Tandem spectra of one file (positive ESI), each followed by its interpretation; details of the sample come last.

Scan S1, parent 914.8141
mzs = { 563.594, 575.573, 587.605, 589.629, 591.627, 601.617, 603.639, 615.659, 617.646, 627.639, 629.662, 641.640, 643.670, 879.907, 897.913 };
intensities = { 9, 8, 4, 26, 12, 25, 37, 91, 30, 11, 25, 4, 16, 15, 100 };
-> Best ion formula, uncertain: C58H108NO6+. Retention time: 28.1 min.

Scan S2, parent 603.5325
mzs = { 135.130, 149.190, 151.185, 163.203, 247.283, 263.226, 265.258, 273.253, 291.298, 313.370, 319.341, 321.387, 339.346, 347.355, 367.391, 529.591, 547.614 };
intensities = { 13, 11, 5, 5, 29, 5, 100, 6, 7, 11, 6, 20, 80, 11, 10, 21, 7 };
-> Best ion formula, uncertain: C39H71O4+. Retention time: 28.4 min.

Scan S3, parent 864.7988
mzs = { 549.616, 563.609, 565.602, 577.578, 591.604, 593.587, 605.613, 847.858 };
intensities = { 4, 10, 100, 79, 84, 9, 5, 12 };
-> Best ion formula, uncertain: C54H106NO6+. This scan alone may not settle the call. Retention time: 28.4 min.

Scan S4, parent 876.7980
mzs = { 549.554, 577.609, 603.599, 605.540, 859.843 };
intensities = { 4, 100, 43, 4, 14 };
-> Best ion formula, uncertain: C55H106NO6+. This scan alone may not settle the call. Retention time: 28.2 min.

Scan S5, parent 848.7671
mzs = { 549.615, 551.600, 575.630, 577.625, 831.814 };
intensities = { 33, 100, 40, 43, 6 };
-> The ion is C53H102NO6+. This scan alone may not settle the call. Retention time: 28.0 min.

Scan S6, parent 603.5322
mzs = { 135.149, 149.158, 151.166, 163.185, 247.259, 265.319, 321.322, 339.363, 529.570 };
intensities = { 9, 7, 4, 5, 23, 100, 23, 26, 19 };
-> The ion is C39H71O4+. This scan alone may not settle the call. Retention time: 28.2 min.

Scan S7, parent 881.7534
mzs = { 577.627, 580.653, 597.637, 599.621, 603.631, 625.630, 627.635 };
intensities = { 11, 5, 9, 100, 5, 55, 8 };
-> The ion is C55H102NaO6+. This scan alone may not settle the call. Retention time: 28.3 min.

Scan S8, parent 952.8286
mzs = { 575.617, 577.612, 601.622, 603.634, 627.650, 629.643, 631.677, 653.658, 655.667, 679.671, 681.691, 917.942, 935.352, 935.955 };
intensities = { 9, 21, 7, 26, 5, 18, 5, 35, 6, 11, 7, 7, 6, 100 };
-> Best ion formula, uncertain: C61H110NO6+. This scan alone may not settle the call. Retention time: 28.1 min.

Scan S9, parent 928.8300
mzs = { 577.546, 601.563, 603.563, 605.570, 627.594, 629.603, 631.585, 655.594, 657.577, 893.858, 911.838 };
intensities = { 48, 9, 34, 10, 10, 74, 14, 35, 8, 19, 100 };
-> The ion is C59H110NO6+. Retention time: 28.4 min.

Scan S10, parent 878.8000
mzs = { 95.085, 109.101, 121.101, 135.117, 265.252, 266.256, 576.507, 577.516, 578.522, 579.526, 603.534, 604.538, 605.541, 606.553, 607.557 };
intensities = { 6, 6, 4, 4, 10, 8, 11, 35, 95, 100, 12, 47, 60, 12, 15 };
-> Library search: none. No formula scored well. Small ions: 109.101 C8H13+, 95.085 C7H11+. Retention time: 28.3 min.

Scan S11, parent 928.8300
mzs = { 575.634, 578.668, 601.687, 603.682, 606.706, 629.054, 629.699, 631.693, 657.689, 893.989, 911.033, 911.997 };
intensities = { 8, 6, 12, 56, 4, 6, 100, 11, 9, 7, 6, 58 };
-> Best ion formula, uncertain: C59H110NO6+. Retention time: 28.2 min.

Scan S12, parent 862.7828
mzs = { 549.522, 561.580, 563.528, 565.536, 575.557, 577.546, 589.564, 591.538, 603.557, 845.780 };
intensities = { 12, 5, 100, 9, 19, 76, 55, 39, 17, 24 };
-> The ion is C54H104NO6+. Retention time: 28.0 min.

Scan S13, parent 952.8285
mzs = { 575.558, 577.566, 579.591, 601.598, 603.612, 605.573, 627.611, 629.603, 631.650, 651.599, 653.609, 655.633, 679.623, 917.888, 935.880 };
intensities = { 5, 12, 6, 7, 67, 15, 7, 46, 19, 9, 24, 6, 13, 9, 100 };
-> Best ion formula, uncertain: C61H110NO6+. Retention time: 28.2 min.

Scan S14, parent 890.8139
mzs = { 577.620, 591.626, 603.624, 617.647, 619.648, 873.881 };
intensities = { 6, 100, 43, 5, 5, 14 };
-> The ion is C56H108NO6+. This scan alone may not settle the call. Retention time: 28.4 min.

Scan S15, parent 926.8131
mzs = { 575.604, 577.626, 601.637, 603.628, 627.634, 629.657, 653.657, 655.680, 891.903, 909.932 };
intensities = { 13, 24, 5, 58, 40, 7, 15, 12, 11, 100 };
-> Best ion formula, uncertain: C59H108NO6+. Retention time: 28.0 min.

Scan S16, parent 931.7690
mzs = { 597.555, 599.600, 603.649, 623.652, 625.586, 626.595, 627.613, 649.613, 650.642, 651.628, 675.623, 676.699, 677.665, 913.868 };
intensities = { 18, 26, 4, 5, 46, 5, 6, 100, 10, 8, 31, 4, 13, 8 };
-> C59H104NaO6+; most likely C59H104O6 as [M+Na]+. No structure assigned. Likely class: Glycerolipids. This scan alone may not settle the call. (p = 0.90). Retention time: 28.0 min.
Annotated peaks: 649.613: C42H81O4+; 651.628: C42H83O4+; 675.623: C42H84NaO4+

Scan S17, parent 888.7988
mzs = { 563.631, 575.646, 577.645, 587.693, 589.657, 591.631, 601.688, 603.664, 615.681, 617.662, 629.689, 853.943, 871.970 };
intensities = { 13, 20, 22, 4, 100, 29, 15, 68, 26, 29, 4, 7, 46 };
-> Best ion formula, uncertain: C56H106NO6+. Retention time: 28.1 min.

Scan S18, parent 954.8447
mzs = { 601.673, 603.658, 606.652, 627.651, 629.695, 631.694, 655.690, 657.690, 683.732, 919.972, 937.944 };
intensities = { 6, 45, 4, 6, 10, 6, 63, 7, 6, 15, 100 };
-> The ion is C61H112NO6+. This scan alone may not settle the call. Retention time: 28.4 min.

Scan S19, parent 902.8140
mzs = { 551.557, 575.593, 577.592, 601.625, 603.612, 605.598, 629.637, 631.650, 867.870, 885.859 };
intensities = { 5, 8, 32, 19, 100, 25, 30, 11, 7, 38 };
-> The ion is C57H108NO6+. Retention time: 28.4 min.

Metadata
Source: Homo sapiens
Instrument: LTQ Orbitrap Velos
Time: 8 h
Treatment: mock infection (no virus)
Method: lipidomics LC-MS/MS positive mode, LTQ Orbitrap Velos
Extract: chloroform/methanol lipid phase (MPLEx)
Material: hepatocarcinoma cell line cells
Title: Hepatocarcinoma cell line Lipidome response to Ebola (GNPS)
Tags: omics, lipidomics, Ebola
MassIVE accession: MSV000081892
